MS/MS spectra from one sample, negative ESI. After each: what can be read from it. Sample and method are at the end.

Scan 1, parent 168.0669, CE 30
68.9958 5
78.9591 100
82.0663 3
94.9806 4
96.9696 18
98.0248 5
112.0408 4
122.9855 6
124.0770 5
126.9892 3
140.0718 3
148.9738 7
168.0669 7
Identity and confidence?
Reads as inorganic or metal-containing ion. Estimated probability 0.80. The spectrum may be mixed. It comes off at 5.9 min.

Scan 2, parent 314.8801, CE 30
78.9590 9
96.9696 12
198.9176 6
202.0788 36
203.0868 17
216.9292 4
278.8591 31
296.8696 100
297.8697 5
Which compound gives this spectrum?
Reads as inorganic or metal-containing ion. Estimated probability 0.80. It comes off at 5.9 min.

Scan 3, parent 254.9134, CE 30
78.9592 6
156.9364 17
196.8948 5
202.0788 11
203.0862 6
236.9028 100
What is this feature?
Reads as inorganic or metal-containing ion. Estimated probability 0.80. It comes off at 5.9 min.

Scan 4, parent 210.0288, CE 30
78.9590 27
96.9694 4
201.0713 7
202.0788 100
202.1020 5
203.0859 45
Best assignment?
Ion formula C4H9N3O5P-; adduct and structure open. Much of the strong signal is not assigned to this ion. The spectrum may be mixed. It comes off at 6.0 min.

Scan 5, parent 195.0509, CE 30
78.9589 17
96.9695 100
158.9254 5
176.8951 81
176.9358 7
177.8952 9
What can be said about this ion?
Ion formula C6H11O7-; adduct and structure open. A better scan would help confirm this. Much of the strong signal is not assigned to this ion. The spectrum may be mixed. It comes off at 5.9 min.

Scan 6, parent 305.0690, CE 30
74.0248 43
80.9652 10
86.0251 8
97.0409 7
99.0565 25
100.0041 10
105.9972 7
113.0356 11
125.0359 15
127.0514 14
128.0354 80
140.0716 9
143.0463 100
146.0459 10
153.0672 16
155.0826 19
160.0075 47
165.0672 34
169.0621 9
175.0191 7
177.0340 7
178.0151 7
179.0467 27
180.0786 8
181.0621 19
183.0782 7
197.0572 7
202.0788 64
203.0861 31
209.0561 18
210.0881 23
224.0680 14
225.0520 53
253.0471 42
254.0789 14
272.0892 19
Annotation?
Reads as multiply charged ion. This ion alone may not settle the call. Estimated probability 0.90. The spectrum may be mixed. It comes off at 5.9 min.

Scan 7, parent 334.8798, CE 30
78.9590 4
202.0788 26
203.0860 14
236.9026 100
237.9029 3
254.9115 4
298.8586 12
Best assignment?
Reads as inorganic or metal-containing ion. Estimated probability 0.80. It comes off at 5.9 min.

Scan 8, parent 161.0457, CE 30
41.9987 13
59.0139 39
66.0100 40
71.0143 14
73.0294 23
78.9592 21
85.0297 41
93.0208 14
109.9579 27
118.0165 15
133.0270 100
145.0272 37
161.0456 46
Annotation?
Ion formula probably C6H9O5-. It comes off at 5.9 min.

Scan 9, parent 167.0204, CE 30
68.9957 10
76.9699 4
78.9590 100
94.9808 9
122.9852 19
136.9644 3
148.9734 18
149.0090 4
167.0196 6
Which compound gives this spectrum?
Reads as inorganic or metal-containing ion. Estimated probability 0.80. The spectrum may be mixed. It comes off at 5.9 min.

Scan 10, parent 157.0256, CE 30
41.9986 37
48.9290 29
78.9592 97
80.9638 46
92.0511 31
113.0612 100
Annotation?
Ion formula probably C5H5N2O4-. The spectrum may be mixed. It comes off at 5.9 min.

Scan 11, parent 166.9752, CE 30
48.0339 4
68.9959 10
78.9591 100 O3P- (loss of C3H4O3)
94.9814 7
122.9853 22 C2H4O4P- (loss of CO2)
148.9734 22
166.9761 51 C3H4O6P- (precursor)
Identity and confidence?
C3H4O6P-; most likely C3H5O6P as [M-H]-. No structure assigned. Class: Organic phosphoric acids and derivatives. Estimated probability 0.84. It comes off at 5.9 min.
Structure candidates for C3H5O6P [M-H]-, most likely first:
  Phosphoenolpyruvate, C=C(OP(=O)(O)O)C(=O)O, p=0.29
  phosphono 2-oxopropanoate, CC(=O)C(=O)OP(=O)(O)O, p=0.04
  none of these, p=0.67

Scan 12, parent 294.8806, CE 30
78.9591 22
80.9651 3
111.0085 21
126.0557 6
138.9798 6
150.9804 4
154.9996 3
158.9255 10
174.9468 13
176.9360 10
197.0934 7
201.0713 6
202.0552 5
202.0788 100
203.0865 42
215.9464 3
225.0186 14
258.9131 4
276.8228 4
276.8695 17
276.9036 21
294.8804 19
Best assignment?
Unassigned. The spectrum may be mixed. It comes off at 5.9 min.

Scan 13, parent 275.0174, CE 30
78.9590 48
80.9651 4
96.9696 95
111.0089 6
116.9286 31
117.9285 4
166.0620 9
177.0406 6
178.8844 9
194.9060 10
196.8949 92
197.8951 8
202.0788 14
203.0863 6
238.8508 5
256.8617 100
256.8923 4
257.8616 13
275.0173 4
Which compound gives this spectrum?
Ion formula C6H12O10P-; adduct and structure open. Much of the strong signal is not assigned to this ion. The spectrum may be mixed. It comes off at 5.9 min.

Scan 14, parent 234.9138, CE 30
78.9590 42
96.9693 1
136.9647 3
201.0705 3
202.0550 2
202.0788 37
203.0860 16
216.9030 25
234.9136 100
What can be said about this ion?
Reads as inorganic or metal-containing ion. Estimated probability 0.80. It comes off at 5.9 min.

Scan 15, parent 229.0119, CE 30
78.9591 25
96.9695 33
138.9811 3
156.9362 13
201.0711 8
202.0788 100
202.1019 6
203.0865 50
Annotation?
Ion formula C5H10O8P-; adduct and structure open. Much of the strong signal is not assigned to this ion. It comes off at 5.9 min.

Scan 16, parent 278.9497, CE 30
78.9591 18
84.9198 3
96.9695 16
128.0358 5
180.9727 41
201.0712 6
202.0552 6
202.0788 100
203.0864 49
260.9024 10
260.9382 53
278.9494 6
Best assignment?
Precursor loses H2O to 260.9382, H3PO4 to 180.9727. It comes off at 5.9 min.

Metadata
Instrument: Thermo Orbitrap Exploris 120
Study design: Untargeted metabolomics of wild-type and CRISPR TIGAR-knockout HT-29 Cl.16E goblet-like colon cells grown in bicarbonate-free DMEM with dialyzed serum. The design compares knockout with wild type, three biological replicates each, to see effects on the pentose phosphate pathway.
Preparation in this study: Cells scraped in cold 80% methanol, sonicated, dried under nitrogen, reconstituted; HILIC (BEH Amide) negative-mode Orbitrap Exploris 120, m/z 70-1050, MS2 HCD; pooled QC injected every 10 runs.
Run details: run type: pooled QC; material: Tumor cells; chromatography: HILIC; ACQUITY UPLC BEH Amide (150 x 2.1 mm, 1.7 μm)
Title: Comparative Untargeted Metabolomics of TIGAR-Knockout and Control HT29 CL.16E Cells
